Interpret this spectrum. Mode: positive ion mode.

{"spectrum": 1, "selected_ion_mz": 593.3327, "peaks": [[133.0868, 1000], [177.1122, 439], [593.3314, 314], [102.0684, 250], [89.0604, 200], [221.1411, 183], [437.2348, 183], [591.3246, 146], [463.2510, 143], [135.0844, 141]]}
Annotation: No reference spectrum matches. Formula: undetermined. Small ions: 133.0868 C6H13O3+, 89.0604 C4H9O2+. Retention time: 269 s.

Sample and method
Organism: Homo sapiens
MS platform: maXis
Material: face skin swab
Clinical group: transplant recipients, chronic illness
Time: clinic visit
Extract: methanol 100%
Side: Left
Method: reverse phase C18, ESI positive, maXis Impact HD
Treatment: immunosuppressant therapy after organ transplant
Title: ImmunosuppressantStudy Skin mzXML PUBLIC
